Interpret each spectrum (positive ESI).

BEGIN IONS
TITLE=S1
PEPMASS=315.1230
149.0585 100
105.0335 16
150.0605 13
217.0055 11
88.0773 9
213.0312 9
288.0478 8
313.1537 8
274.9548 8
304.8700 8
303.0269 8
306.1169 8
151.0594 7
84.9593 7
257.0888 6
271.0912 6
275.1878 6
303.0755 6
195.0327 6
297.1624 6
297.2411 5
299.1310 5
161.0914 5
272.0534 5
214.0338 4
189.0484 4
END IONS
Likely formula C18H18O5 ([M+H]+, ion C18H19O5+). RT 224 s.
Ranked candidates for C18H18O5 [M+H]+: Diethylene glycol dibenzoate, O=C(OCCOCCOC(=O)c1ccccc1)c1ccccc1: 33%; not listed: 67%

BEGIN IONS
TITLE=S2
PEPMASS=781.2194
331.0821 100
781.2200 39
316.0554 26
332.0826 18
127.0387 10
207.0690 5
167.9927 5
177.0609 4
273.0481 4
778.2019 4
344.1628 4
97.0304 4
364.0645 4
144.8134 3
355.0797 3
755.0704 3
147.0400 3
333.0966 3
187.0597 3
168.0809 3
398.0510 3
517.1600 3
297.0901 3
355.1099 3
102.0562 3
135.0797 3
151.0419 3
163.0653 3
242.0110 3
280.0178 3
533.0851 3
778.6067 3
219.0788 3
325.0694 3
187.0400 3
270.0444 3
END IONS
Best ion formula, uncertain: C35H41O20+. RT 225 s.

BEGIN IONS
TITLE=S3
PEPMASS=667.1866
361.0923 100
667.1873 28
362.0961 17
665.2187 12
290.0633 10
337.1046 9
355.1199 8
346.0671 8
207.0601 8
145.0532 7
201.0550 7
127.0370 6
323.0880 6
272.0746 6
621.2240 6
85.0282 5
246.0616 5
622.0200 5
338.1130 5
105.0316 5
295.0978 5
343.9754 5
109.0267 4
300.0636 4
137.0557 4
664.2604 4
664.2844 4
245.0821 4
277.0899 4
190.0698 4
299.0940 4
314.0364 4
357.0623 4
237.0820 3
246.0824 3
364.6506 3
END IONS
Likely formula C30H34O17 ([M+H]+, ion C30H35O17+). RT 215 s.

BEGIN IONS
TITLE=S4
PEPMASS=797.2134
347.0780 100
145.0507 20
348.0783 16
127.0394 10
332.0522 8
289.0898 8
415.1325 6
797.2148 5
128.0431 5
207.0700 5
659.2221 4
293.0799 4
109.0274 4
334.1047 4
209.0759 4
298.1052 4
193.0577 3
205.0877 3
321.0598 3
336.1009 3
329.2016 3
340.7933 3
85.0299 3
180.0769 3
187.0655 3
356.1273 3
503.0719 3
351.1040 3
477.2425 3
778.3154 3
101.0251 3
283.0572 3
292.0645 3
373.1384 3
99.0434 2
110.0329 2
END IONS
Likely formula C35H40O21 ([M+H]+, ion C35H41O21+). RT 210 s.

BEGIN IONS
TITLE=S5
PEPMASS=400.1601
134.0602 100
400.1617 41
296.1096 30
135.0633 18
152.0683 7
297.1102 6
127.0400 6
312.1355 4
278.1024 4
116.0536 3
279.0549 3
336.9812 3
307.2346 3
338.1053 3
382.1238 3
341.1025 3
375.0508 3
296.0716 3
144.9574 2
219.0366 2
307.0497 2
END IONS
Best ion formula, uncertain: C18H26NO9+. RT 222 s.
Ranked candidates for C18H25NO9 [M+H]+: CNc1ccccc1C(=O)OCC1OC(OC(C)(C)C(=O)O)C(O)C(O)C1O (in silico): 11%; not listed: 89%

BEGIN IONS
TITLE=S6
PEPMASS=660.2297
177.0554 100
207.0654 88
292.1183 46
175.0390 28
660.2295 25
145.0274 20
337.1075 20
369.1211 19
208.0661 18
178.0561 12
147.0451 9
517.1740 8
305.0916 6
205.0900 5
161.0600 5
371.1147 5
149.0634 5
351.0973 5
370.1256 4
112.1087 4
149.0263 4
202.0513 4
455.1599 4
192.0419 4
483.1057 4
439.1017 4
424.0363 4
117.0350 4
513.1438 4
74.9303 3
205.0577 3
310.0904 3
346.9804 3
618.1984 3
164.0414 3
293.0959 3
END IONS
Likely formula C32H37NO14 ([M+H]+, ion C32H38NO14+). RT 200 s.

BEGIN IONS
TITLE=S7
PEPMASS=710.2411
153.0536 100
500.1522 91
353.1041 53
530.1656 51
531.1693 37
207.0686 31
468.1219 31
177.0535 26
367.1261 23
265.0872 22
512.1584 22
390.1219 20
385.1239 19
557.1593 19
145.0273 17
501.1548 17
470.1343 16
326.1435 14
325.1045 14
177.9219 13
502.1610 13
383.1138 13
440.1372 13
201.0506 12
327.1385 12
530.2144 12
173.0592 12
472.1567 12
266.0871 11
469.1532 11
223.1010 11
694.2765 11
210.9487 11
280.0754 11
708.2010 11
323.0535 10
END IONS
Tentative formulas, best first: C29H45NO17P+ (100% of fragment height). RT 203 s.

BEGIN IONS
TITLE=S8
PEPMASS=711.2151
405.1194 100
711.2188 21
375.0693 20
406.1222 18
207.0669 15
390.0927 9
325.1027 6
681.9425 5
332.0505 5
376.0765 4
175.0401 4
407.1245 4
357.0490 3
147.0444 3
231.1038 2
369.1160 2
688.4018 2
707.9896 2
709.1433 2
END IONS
Likely formula C32H38O18 ([M+H]+, ion C32H39O18+). RT 222 s.

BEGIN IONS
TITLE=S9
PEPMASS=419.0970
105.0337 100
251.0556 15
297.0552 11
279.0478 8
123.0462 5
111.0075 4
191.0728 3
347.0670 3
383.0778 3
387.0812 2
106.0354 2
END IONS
Best ion formula, uncertain: C20H19O10+. RT 209 s.

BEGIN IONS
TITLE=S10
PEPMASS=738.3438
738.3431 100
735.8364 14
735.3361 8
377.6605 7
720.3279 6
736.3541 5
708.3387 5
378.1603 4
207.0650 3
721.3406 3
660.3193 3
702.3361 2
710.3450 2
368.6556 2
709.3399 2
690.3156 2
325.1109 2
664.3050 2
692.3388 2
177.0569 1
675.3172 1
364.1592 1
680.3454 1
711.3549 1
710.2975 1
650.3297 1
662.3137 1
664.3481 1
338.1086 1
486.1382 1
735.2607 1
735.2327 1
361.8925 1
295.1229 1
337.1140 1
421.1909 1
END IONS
Mass differences fit CH2O to 708.3387, CH2O2 to 692.3388. RT 216 s.

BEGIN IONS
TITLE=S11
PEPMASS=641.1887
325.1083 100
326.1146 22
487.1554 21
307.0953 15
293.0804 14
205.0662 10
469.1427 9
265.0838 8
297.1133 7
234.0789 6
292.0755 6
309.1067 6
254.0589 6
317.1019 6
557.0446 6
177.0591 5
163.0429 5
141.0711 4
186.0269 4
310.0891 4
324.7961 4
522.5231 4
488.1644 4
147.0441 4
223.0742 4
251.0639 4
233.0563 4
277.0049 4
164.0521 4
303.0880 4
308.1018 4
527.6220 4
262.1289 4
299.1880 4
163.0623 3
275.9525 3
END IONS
Best ion formula, uncertain: C32H33O14+. A better scan would help confirm this. RT 223 s.

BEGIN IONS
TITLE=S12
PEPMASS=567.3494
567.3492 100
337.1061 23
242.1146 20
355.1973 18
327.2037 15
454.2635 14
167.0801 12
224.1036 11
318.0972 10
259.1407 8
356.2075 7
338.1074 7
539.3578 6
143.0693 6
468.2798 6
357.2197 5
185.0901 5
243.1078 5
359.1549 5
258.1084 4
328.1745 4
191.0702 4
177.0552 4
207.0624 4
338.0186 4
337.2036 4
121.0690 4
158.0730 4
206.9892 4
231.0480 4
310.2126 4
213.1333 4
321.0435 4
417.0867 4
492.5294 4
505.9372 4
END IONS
Mass differences fit CO to 539.3578. Likely formula C27H46N6O7 ([M+H]+, ion C27H47N6O7+). A better scan would help confirm this. RT 225 s.
Ranked candidates for C27H46N6O7 [M+H]+: Cyclo(glycylleucylvalylleucylprolylseryl), CC(C)CC1N=C(O)C(C(C)C)N=C(O)C(CC(C)C)N=C(O)CN=C(O)C(CO)N=C(O)C2CCCN2C1=O: 24%; not listed: 76%

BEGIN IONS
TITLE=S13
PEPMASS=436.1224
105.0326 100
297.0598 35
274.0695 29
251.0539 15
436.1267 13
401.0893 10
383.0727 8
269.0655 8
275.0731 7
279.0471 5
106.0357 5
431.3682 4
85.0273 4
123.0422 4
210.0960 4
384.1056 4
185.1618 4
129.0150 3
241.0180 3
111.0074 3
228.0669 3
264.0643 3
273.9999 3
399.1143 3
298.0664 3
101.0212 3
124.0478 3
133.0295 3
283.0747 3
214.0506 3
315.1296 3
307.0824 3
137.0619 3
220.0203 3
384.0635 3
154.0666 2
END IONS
Mass differences fit C6H10O5 to 274.0695. The ion is C20H22NO10+. Likely class: Organooxygen compounds. A better scan would help confirm this. RT 209 s.

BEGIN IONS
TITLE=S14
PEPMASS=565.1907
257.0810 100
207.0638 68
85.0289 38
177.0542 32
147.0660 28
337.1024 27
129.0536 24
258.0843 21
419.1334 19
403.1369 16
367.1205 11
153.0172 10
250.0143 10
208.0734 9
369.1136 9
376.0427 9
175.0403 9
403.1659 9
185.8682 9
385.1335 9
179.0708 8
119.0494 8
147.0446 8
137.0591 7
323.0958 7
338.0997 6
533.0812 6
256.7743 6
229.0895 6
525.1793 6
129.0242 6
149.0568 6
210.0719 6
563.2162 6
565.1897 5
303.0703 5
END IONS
Mass differences fit C6H10O4 to 419.1334, C6H10O5 to 403.1369. Likely formula C27H32O13 ([M+H]+, ion C27H33O13+). RT 204 s.
Ranked candidates for C27H32O13 [M+H]+: CC1OC(OCC2OC(Oc3cc(O)c4c(c3)OC(c3ccccc3)CC4=O)C(O)C(O)C2O)C(O)C(O)C1O: 38%; Pinocembrin 7-rhamnosylglucoside, CC1OC(OC2C(Oc3cc(O)c4c(c3)OC(c3ccccc3)CC4=O)OC(CO)C(O)C2O)C(O)C(O)C1O: 11%; CC1OC(OC2C(O)C(CO)OC(Oc3cc(O)c4c(c3)OC(c3ccccc3)CC4=O)C2O)C(O)C(O)C1O: 4%; not listed: 47%

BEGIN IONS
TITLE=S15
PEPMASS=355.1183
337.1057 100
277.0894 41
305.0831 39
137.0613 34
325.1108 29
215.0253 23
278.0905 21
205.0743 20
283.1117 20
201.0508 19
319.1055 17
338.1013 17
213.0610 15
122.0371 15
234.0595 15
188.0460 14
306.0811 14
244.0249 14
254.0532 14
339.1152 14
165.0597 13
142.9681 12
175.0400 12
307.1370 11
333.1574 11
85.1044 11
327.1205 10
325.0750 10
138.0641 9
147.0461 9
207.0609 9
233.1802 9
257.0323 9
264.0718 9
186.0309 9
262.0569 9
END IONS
The ion is C20H19O6+. A better scan would help confirm this. Much of the strong signal is not assigned to this ion. RT 222 s.

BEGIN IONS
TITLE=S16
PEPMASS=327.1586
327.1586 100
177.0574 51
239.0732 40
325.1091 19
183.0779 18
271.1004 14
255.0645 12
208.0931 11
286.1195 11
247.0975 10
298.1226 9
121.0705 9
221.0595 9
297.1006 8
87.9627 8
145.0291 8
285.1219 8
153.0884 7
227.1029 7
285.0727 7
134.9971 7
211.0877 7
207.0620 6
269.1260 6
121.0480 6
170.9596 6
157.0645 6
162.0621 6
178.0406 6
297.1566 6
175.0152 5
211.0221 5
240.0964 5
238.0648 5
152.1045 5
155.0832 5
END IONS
Best ion formula, uncertain: C20H23O4+. Much of the strong signal is not assigned to this ion. RT 217 s.

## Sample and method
Organism or sample type: Citrus sinensis
Acquired on: maXis 4G
Preparation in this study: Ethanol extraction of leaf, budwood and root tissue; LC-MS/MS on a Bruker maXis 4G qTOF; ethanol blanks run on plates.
Run details: disease rating: 4; genotype: rootstock Swingle; setting: orchard grove; material: Budwood; extract: ethanol; health: Sick; strain: Valencia scion
Title: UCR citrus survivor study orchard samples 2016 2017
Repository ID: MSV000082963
